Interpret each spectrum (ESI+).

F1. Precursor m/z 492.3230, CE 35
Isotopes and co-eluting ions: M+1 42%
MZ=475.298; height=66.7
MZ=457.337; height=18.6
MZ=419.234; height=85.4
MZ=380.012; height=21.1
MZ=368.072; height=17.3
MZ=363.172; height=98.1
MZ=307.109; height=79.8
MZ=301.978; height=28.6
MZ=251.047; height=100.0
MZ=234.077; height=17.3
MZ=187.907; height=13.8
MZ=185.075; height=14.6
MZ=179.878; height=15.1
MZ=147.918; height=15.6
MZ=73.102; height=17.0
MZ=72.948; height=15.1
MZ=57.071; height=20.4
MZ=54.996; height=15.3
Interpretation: Mass differences fit NH3 to 475.298. Likely formula C28H43O4P ([M+NH4]+, ion C28H47NO4P+). It comes off at 6.4 min.

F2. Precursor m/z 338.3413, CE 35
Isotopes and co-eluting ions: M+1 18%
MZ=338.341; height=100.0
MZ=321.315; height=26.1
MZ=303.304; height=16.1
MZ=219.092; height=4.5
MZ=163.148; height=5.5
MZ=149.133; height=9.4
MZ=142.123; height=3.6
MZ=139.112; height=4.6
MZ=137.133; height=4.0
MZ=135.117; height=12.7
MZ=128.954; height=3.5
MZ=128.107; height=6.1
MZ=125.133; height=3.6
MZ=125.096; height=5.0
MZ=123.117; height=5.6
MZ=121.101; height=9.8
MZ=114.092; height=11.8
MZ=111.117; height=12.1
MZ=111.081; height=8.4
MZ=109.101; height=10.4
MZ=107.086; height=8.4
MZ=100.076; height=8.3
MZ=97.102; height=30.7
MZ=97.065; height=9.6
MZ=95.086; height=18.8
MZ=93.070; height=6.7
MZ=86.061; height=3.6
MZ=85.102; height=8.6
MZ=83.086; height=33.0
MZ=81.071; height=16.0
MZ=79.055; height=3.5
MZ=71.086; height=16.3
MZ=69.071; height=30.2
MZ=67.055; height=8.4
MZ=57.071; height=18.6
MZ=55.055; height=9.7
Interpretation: Mass differences fit NH3 to 321.315, H2O + NH3 to 303.304. Likely formula C22H43NO ([M+H]+, ion C22H44NO+). Estimated probability 0.95. It comes off at 6.6 min.

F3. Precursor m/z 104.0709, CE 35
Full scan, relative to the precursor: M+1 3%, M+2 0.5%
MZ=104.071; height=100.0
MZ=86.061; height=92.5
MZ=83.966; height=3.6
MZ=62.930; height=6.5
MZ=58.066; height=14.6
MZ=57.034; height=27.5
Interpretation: Mass differences fit H2O to 86.061, CH2O2 to 58.066. Likely 3-aminoisobutanoic acid, CC(CN)C(=O)O (C4H9NO2, [M+H]+). Estimated probability 0.80. It comes off at 6.5 min.
Structure candidates for C4H9NO2 [M+H]+, most likely first: 3-aminoisobutanoic acid, CC(CN)C(=O)O (0.80); none of these (0.20)

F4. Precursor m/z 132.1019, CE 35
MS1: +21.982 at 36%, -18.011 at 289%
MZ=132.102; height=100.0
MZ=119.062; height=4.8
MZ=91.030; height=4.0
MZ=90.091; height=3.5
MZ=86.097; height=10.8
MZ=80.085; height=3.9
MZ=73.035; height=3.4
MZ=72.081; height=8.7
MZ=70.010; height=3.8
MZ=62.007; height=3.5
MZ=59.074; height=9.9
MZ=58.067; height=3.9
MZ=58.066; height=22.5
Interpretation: Mass differences fit C2H2O to 90.091, CH2O2 to 86.097, C2H4O2 to 72.081. Likely formula C6H13NO2 ([M+H]+, ion C6H14NO2+). Estimated probability 0.88. It comes off at 6.7 min.

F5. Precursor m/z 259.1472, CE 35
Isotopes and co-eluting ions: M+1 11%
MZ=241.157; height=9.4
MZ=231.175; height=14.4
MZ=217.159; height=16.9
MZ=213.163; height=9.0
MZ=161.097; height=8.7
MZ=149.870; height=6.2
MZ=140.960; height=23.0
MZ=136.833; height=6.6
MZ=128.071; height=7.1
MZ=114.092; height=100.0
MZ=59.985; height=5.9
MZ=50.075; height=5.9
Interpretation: Fragments with one fitting formula: 128.071 C6H10NO2+, 114.092 C6H12NO+. Formula candidates: C12H23N2O2S+ 0.21. It comes off at 6.6 min.

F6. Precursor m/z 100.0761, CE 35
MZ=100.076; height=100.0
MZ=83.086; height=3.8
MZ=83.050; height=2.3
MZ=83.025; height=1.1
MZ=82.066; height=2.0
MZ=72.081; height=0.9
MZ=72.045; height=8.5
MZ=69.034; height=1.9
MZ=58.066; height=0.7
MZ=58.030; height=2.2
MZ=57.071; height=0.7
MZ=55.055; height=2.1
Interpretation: Mass differences fit NH3 to 83.050, C2H4 to 72.045, C3H6 to 58.030, CH3NO to 55.055. Likely formula C5H9NO ([M+H]+, ion C5H10NO+). Estimated probability 0.88. It comes off at 6.6 min.
Structure candidates for C5H9NO [M+H]+, most likely first: Butyl isocyanate, CCCCN=C=O (0.17); 4-ethylazetidin-2-one, CCC1CC(=O)N1 (0.07); none of these (0.76)

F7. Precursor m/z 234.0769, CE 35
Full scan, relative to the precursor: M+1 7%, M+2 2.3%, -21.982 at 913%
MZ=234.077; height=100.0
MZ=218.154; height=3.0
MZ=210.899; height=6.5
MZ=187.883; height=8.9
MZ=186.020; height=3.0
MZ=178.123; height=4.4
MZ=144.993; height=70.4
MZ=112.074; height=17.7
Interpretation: Tentatively C[N+](C)(CCO)CCCS(=O)(=O)[O-] (C7H17NO4S, [M+Na]+). Estimated probability 0.54. It comes off at 6.6 min.
Structure candidates for C7H17NO4S [M+Na]+, most likely first: C[N+](C)(CCO)CCCS(=O)(=O)[O-] (0.54); none of these (0.46)

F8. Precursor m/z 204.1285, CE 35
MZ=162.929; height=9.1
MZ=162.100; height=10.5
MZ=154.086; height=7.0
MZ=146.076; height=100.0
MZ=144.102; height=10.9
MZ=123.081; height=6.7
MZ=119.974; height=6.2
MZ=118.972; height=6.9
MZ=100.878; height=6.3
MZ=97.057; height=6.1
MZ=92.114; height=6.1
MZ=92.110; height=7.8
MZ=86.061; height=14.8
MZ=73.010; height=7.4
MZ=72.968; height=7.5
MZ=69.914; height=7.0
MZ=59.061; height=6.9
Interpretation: No annotation. It comes off at 6.7 min.

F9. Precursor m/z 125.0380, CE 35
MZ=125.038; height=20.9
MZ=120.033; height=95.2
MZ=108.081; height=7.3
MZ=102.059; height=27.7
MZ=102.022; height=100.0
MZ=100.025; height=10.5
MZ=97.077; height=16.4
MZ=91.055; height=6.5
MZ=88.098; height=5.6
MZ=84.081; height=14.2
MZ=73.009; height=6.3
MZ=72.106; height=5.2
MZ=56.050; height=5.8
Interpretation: Unassigned. The spectrum may be mixed. It comes off at 6.7 min.

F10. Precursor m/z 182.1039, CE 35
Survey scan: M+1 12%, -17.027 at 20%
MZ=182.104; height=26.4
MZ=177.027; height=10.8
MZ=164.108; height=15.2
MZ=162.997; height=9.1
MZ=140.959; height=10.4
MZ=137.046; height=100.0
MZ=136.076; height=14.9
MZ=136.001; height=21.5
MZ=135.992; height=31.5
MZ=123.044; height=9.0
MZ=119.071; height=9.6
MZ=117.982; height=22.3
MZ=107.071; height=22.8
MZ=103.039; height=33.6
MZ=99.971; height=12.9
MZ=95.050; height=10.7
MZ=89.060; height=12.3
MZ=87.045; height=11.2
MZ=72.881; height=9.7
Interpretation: Mass differences fit C2H7N to 137.046. Best ion formula, uncertain: C7H12N5O+. A better scan would help confirm this. It comes off at 6.7 min.

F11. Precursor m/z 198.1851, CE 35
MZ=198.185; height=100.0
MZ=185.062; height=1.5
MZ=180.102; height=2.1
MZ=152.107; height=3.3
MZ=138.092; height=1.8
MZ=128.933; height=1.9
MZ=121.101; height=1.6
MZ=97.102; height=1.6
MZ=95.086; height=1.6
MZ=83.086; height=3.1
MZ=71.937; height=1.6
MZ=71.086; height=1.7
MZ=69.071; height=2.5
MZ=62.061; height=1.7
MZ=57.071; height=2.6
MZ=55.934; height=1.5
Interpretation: Composition C12H24NO+; not identified further. Estimated probability 0.98. The spectrum may be mixed. It comes off at 6.7 min.

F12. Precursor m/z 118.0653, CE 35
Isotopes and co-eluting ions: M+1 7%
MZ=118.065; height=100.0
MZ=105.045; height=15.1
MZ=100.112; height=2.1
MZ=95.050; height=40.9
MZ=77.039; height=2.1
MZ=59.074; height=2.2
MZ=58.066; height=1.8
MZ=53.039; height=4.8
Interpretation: Best ion formula, uncertain: C8H8N+. It comes off at 6.5 min.

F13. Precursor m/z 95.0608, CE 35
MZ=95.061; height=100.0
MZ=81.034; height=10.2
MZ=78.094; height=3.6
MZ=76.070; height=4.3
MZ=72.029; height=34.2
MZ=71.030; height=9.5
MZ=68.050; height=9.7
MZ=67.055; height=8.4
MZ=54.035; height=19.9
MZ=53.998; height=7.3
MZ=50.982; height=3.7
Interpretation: Fragments with one fitting formula: 67.055 C5H7+. The spectrum may be mixed. It comes off at 6.6 min.

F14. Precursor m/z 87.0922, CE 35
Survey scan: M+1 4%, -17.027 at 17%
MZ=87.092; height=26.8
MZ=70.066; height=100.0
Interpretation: Mass differences fit NH3 to 70.066. Likely formula C4H10N2 ([M+H]+, ion C4H11N2+). Estimated probability 0.85. It comes off at 6.5 min.
Structure candidates for C4H10N2 [M+H]+, most likely first: 2-methylprop-1-ene-1,1-diamine, CC(C)=C(N)N (0.11); 1-imino-2-methylpropan-2-amine, CC(C)(N)C=N (0.04); but-3-ene-1,1-diamine, C=CCC(N)N (0.04); 2-(methylideneamino)propan-2-amine, C=NC(C)(C)N (0.04); pyrrolidin-3-amine, NC1CCNC1 (0.03); none of these (0.74)

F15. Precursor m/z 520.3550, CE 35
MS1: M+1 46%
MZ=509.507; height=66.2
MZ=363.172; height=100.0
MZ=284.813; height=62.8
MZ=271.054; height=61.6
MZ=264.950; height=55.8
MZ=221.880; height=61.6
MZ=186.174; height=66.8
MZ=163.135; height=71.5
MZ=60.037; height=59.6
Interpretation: Best ion formula, uncertain: C30H51NO4P+. A better scan would help confirm this. Much of the strong signal is not assigned to this ion. It comes off at 6.6 min.

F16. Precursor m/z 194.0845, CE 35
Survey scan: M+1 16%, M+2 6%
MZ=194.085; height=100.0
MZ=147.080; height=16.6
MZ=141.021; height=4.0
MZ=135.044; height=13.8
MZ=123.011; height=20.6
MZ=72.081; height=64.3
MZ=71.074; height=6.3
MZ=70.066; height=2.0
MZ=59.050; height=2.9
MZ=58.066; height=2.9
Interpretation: Best ion formula, uncertain: C7H16NO3S+. Estimated probability 0.77. It comes off at 6.6 min.

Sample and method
Mass spectrometer: Q Exactive
Sample metadata: run type: pooled QC; method: HILIC positive mode DDA; chromatography: HILIC; SeQuant ZIC- pHILIC (150 x 2.1mm,5um); material: Marine particulate matter
Study: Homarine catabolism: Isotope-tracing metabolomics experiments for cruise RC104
